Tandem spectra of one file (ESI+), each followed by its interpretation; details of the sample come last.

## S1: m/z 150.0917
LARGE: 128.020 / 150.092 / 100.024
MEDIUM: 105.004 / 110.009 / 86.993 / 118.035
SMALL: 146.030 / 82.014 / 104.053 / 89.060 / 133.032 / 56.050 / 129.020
Best ion formula, uncertain: C9H12NO+. This ion alone may not settle the call. Some main peaks are unassigned, so the spectrum may be mixed. Eluted at 25 s.

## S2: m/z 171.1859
LARGE: 100.112 [C6H14N+ loss of C4H9N] / 148.977 / 142.147 / 130.967
MEDIUM: 149.941 / 89.071 / 113.108 [C6H13N2+ loss of C4H10] / 171.186 [C10H23N2+ precursor] / 107.951
SMALL: 125.961 / 72.081 [C4H10N+ loss of C6H13N] / 72.045 / 131.930 / 111.044
Ion C10H23N2+, likely [M+H]+ of C10H22N2; structure open. Eluted at 41 s.
Ranked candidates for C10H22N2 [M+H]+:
  N,N,N',N'-tetraethylethene-1,2-diamine, CCN(C=CN(CC)CC)CC: 0.17
  other: 0.83

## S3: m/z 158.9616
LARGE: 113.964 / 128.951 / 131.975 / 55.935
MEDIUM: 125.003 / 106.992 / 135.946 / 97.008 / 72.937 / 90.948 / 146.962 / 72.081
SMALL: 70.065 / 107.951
Reads as inorganic or metal-containing ion. Eluted at 29 s.

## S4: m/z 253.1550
LARGE: 236.128 [C13H18NO3+ loss of NH3] / 253.155 [C13H21N2O3+ precursor] / 72.081 [C4H10N+ (piece *CCCCN)] / 165.055 [C9H9O3+ (piece *C(=O)CCc1ccc(O)c(O)c1)]
MEDIUM: 123.044 [C7H7O2+ (piece *Cc1ccc(O)c(O)c1)] / 237.132
SMALL: 73.084 / 74.060 / 166.058 / 89.107 / 124.048 / 236.067 / 194.082 / 137.060
Likely N-(4-aminobutyl)-3-(3,4-dihydroxyphenyl)propanimidic acid, NCCCCNC(=O)CCc1ccc(O)c(O)c1 (C13H20N2O3, [M+H]+). Class: Phenols. Eluted at 28 s.
Ranked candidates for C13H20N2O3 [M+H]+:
  N-(4-aminobutyl)-3-(3,4-dihydroxyphenyl)propanimidic acid, NCCCCNC(=O)CCc1ccc(O)c(O)c1: 0.77
  other: 0.23

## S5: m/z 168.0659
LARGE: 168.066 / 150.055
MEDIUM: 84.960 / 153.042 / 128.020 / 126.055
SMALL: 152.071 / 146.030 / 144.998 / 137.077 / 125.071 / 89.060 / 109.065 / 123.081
Ion C8H10NO3+, likely [M+H]+ of C8H9NO3; structure open. Eluted at 23 s.

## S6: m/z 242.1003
LARGE: 242.100 [C9H17NNaO5+ precursor]
MEDIUM: 225.160 / 86.097 [C5H12N+ loss of C4H5NaO5] / 197.129 / 84.045 [C4H6NO+ loss of C5H11NaO4] / 132.102 [C6H14NO2+ loss of C3H3NaO3] / 224.090 [C9H15NNaO4+ loss of H2O]
SMALL: 112.037 [C3H7NNaO2+ loss of C6H10O3] / 129.066 / 84.081 [C5H10N+ loss of C4H7NaO5] / 197.166 / 153.053 [C6H10NaO3+ loss of C3H7NO2] / 141.103 / 226.164
The ion is C9H17NNaO5+. Eluted at 34 s.

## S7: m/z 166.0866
LARGE: 120.081 [C8H10N+ phenylalanine immonium] / 84.960
MEDIUM: 102.970 / 108.045 [C6H6NO+ loss of C3H6O]
SMALL: 166.087 [C9H12NO2+ precursor] / 121.084 / 120.981 / 125.071 / 143.997 / 103.054 / 126.055 / 131.049 / 138.055 / 125.987
Likely Phenylalanine, NC(Cc1ccccc1)C(=O)O (C9H11NO2, [M+H]+). Eluted at 41 s.
Ranked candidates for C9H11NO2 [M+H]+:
  Phenylalanine, NC(Cc1ccccc1)C(=O)O: 0.82
  other: 0.18

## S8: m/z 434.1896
LARGE: 434.189 [C17H32N5O4S2+ precursor] / 169.097 [C8H13N2O2+]
MEDIUM: 72.081 [C4H10N+] / 201.070 / 127.087 [C6H11N2O+] / 323.158 [C12H27N4O2S2+ loss of C5H5NO2] / 70.065 [C4H8N+]
SMALL: 84.081 [C5H10N+] / 416.180 [C17H30N5O3S2+ loss of H2O] / 112.112 [C7H14N+] / 159.059 [C6H11N2OS+] / 145.061 [C5H9N2O3+] / 235.057 / 112.040 [C5H6NO2+]
Ion C17H32N5O4S2+, likely [M+H]+ of C17H31N5O4S2; structure open. Class: Carboxylic acids and derivatives. Eluted at 23 s.

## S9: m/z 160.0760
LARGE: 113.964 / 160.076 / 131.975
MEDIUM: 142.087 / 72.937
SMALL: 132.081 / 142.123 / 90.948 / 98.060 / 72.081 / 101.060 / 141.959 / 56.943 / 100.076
The ion is C10H10NO+. This scan alone may not settle the call. Some main peaks are unassigned, so the spectrum may be mixed. Eluted at 26 s.

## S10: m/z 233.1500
LARGE: 74.060 [C3H8NO+ loss of C7H13NO3] / 132.102 [C6H14NO2+ loss of C4H7NO2] / 187.145 [C9H19N2O2+ loss of CH2O2]
MEDIUM: 86.097 [C5H12N+ loss of C5H9NO4] / 233.150 [C10H21N2O4+ precursor] / 56.050 [C3H6N+ loss of C7H15NO4]
SMALL: 215.139 [C10H19N2O3+ loss of H2O] / 70.065 [C4H8N+ loss of C6H13NO4] / 161.071 / 101.071 [C4H9N2O+ loss of C6H12O3] / 193.931 / 75.064 / 188.148 / 58.066
Ion C10H21N2O4+, likely [M+H]+ of C10H20N2O4; structure open. Class: Carboxylic acids and derivatives. Eluted at 32 s.
Ranked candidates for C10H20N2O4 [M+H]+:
  Threonylleucine, CC(C)CC(NC(=O)C(N)C(C)O)C(=O)O: 0.30
  Thr-Ile, CCC(C)C(NC(=O)C(N)C(C)O)C(=O)O: 0.10
  other: 0.60

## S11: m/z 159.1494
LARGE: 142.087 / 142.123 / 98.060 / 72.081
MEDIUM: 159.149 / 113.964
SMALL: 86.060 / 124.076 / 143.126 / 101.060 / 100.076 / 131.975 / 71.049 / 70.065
Ion C8H19N2O+, likely [M+H]+ of C8H18N2O; structure open. Some main peaks are unassigned, so the spectrum may be mixed. Eluted at 22 s.

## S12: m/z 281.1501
LARGE: 136.076 [C8H10NO+ loss of C6H11NO3] / 72.081 [C4H10N+]
MEDIUM: 137.079
SMALL: 281.150 [C14H21N2O4+ precursor] / 116.071 [C5H10NO2+ loss of C9H11NO2] / 119.049 [C8H7O+ loss of C6H14N2O3] / 182.082 [C9H12NO3+ loss of C5H9NO] / 84.081 [C5H10N+ loss of C9H11NO4] / 264.123 [C14H18NO4+ loss of NH3] / 130.050 [C5H8NO3+ loss of C9H13NO] / 154.050 / 91.054 / 84.045 / 120.081
Tentatively Val-Tyr, CC(C)C(N)C(=O)NC(Cc1ccc(O)cc1)C(=O)O or a related isomer (C14H20N2O4, [M+H]+). Class: Carboxylic acids and derivatives. Eluted at 37 s.
Ranked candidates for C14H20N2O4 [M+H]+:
  Val-Tyr, CC(C)C(N)C(=O)NC(Cc1ccc(O)cc1)C(=O)O: 0.22
  Tyrosyl-Valine, CC(C)C(NC(=O)C(N)Cc1ccc(O)cc1)C(=O)O: 0.05
  other: 0.73

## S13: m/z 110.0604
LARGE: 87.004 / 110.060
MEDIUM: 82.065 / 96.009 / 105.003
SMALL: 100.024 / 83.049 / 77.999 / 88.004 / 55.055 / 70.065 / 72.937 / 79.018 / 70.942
Best ion formula, uncertain: C6H8NO+. This scan alone may not settle the call. Some main peaks are unassigned, so the spectrum may be mixed. Eluted at 36 s.

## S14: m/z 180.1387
LARGE: 121.065 [C8H9O+ (piece *CCc1ccc(O)cc1)] / 180.139 [C11H18NO+ precursor] / 136.076 [C8H10NO+ loss of C3H8]
MEDIUM: 165.055 / 60.081 [C3H10N+ protonated trimethylamine] / 123.044 / 121.076 / 119.049
SMALL: 147.044 / 122.068 / 111.969 / 167.044 / 163.050 / 91.054
Likely Candicine, C[N+](C)(C)CCc1ccc(O)cc1 (C11H18NO, [M]+). Class: Benzene and substituted derivatives. Eluted at 24 s.
Ranked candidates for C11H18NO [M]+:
  Candicine, C[N+](C)(C)CCc1ccc(O)cc1: 0.78
  other: 0.22

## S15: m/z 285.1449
LARGE: 285.145 [C13H21N2O5+ precursor] / 268.082
MEDIUM: 197.093 [C9H13N2O3+ loss of C4H8O2] / 178.050 / 208.061 [C10H10NO4+ loss of C3H11NO] / 70.066 [C4H8N+] / 84.081 [C5H10N+] / 270.122 [C12H18N2O5+•] / 241.082 [C10H13N2O5+ loss of C3H8] / 160.040 / 250.071 / 232.061 / 86.096 [C5H12N+ loss of C8H9NO5]
SMALL: 196.061 [C9H10NO4+ loss of C4H11NO]
The ion is C13H21N2O5+. Class: Carboxylic acids and derivatives. This scan alone may not settle the call. Eluted at 28 s.

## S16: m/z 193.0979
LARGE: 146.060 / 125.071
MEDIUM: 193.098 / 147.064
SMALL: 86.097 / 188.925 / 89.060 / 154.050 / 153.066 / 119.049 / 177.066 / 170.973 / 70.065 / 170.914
Formula candidates: C10H13N2O2+ (score 0.71, explains 74%). The first would be C10H12N2O2 as [M+H]+. If C10H13N2O2+: peaks explained: 177.066 C9H9N2O2+, 153.066 C7H9N2O2+, 146.060 C9H8NO+, 125.071 C6H9N2O+, 119.049 C8H7O+, 70.065 C4H8N+. Eluted at 22 s.

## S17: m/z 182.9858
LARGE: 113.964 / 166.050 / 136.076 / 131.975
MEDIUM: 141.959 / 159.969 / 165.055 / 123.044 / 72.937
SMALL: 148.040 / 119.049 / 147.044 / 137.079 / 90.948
Likely iron adduct ion: FeC5H7N2O2+. Eluted at 24 s.

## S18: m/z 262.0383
LARGE: 216.033 [C8H10NO4S+ loss of CH2O2] / 136.076 [C8H10NO+ tyrosine immonium] / 86.097
MEDIUM: 262.038 [C9H12NO6S+ precursor] / 148.061 [C5H10NO4+ loss of C4H2O2S] / 84.081 [C5H10N+ loss of C4H2O6S] / 165.055 [C9H9O3+ loss of H3NO3S]
SMALL: 217.036 / 246.134 / 137.080 / 119.050 [C8H7O+ loss of CH5NO5S] / 200.129 / 70.066 [C4H8N+ loss of C5H4O6S] / 182.081 [C9H12NO3+ (piece *Oc1ccc(CC(N)C(=O)O)cc1)]
Likely tyrosine O-sulfate, NC(Cc1ccc(OS(=O)(=O)O)cc1)C(=O)O (C9H11NO6S, [M+H]+). Class: Carboxylic acids and derivatives. Eluted at 22 s.
Ranked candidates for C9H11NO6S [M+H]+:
  tyrosine O-sulfate, NC(Cc1ccc(OS(=O)(=O)O)cc1)C(=O)O: 0.73
  N-sulfotyrosine, O=C(O)C(Cc1ccc(O)cc1)NS(=O)(=O)O: 0.05
  other: 0.22

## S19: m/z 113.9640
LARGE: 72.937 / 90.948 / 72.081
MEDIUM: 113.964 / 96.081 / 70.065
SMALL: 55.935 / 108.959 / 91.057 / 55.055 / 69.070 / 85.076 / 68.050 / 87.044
Likely iron adduct ion: FeC2H4NO+. This scan alone may not settle the call. Eluted at 40 s.

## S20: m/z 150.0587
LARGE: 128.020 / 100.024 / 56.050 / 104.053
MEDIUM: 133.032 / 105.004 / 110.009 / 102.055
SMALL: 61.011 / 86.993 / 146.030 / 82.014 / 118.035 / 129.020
The ion is C5H12NO2S+. Some main peaks are unassigned, so the spectrum may be mixed. Eluted at 20 s.

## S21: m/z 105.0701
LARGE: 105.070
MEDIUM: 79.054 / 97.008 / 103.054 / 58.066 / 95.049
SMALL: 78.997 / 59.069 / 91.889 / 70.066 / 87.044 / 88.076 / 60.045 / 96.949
The ion is C8H9+. Eluted at 42 s.

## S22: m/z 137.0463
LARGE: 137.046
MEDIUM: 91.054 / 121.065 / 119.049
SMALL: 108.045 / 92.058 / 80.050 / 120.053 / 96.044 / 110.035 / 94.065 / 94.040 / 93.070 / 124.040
The ion is C5H5N4O+. Possibly formed in the source. Eluted at 19 s.

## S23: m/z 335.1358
LARGE: 147.056 [C8H7N2O+ loss of C7H12N2O4] / 271.119 [C14H15N4O2+ loss of CH2O2 + H2O] / 187.145 / 86.097 [C5H12N+] / 299.115 [C15H15N4O3+ loss of 2 H2O]
MEDIUM: 110.071 [C5H8N3+] / 317.125 [C15H17N4O4+ loss of H2O] / 152.071 [C8H10NO2+ loss of C7H9N3O3] / 156.077 [C6H10N3O2+ loss of C9H9NO3] / 215.139 / 134.060 [C8H8NO+] / 84.081 [C5H10N+] / 180.066 [C9H10NO3+ loss of C6H9N3O2] / 181.086 [C10H13O3+ loss of C5H6N4O2]
Best ion formula, uncertain: C15H19N4O5+. Eluted at 30 s.

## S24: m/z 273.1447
LARGE: 273.145 [C12H21N2O5+ precursor] / 159.028 / 255.134 [C12H19N2O4+ loss of H2O]
MEDIUM: 130.050 [C5H8NO3+ loss of C7H13NO2] / 84.081 [C5H10N+ loss of C7H11NO5] / 219.113 [C12H15N2O2+ loss of 3 H2O] / 237.124 [C12H17N2O3+ loss of 2 H2O] / 70.065 [C4H8N+] / 177.103 [C10H13N2O+ loss of C2H8O4] / 97.029 [C5H5O2+ loss of C7H16N2O3] / 130.087 [C6H12NO2+ loss of C6H9NO3]
SMALL: 86.097 [C5H12N+ loss of C7H9NO5] / 81.034 [C5H5O+ loss of C7H16N2O4] / 72.081 [C4H10N+]
Ion C12H21N2O5+, likely [M+H]+ of C12H20N2O5; structure open. Class: Diazines. Eluted at 24 s.
Ranked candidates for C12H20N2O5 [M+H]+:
  4-[5-(3,4-dihydroxybutyl)pyrazin-2-yl]butane-1,2,3-triol, OCC(O)CCc1cnc(CC(O)C(O)CO)cn1: 0.06
  1-[6-(4-hydroxybutyl)pyrazin-2-yl]butane-1,2,3,4-tetrol, OCCCCc1cncc(C(O)C(O)C(O)CO)n1: 0.05
  other: 0.89

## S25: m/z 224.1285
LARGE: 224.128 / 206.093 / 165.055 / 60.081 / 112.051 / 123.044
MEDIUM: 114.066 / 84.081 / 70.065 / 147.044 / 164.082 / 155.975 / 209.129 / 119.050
Best ion formula, uncertain: C12H18NO3+. Eluted at 23 s.

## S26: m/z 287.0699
LARGE: 259.075 [C10H15N2O4S+ loss of CO] / 184.043 [C8H10NO2S+ loss of C3H5NO3] / 138.038 [C7H8NS+ loss of C4H7NO5] / 287.070 [C11H15N2O5S+ precursor] / 241.064 [C10H13N2O3S+ loss of CH2O2]
MEDIUM: 229.064 [C9H13N2O3S+ loss of C2H2O2] / 260.078 / 98.060 [C5H8NO+ loss of C6H7NO4S] / 86.097 [C5H12N+] / 226.894 / 126.055 [C6H8NO2+ loss of C5H7NO3S] / 156.048 [C7H10NOS+ loss of C4H5NO4]
SMALL: 90.977 / 84.081 [C5H10N+]
Ion C11H15N2O5S+, likely [M+H]+ of C11H14N2O5S; structure open. Eluted at 43 s.

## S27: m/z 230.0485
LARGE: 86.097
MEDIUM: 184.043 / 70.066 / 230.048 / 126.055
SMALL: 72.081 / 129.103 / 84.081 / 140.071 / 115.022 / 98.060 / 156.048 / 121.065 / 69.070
The ion is C9H12NO4S+. This scan alone may not settle the call. Eluted at 37 s.

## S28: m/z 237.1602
LARGE: 220.133 [C13H18NO2+ loss of NH3] / 237.160 [C13H21N2O2+ precursor] / 72.081 [C4H10N+ loss of C9H11NO2] / 107.049 [C7H7O+ loss of C6H14N2O]
MEDIUM: 120.081 [C8H10N+ loss of C5H11NO2] / 84.081 [C5H10N+ loss of C8H11NO2] / 89.060 / 192.066 / 149.060 [C9H9O2+ loss of C4H12N2] / 221.137 / 213.923 / 90.977 / 192.102 [C11H14NO2+ loss of C2H7N]
SMALL: 133.086
Tentatively N-(4-aminobutyl)-3-(4-hydroxyphenyl)propanimidic acid, NCCCCNC(=O)CCc1ccc(O)cc1 (C13H20N2O2, [M+H]+). Eluted at 39 s.
Ranked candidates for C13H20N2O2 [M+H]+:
  N-(4-aminobutyl)-3-(4-hydroxyphenyl)propanimidic acid, NCCCCNC(=O)CCc1ccc(O)cc1: 0.60
  N-(4-aminobutyl)-3-(2-hydroxyphenyl)propanamide, NCCCCNC(=O)CCc1ccccc1O: 0.05
  other: 0.35

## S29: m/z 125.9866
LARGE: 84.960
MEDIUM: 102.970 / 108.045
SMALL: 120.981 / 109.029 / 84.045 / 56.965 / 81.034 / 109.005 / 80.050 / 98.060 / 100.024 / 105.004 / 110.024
Likely calcium adduct ion: CaC3H4NO2+. Eluted at 24 s.

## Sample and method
Organism: Homo sapiens
Acquired on: Q Exactive
Preparation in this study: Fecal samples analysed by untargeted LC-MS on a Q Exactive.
Clinical group: inflammatory bowel disease
Material: feces
Dataset: IBD Stool Samples Metabolomics
Keywords: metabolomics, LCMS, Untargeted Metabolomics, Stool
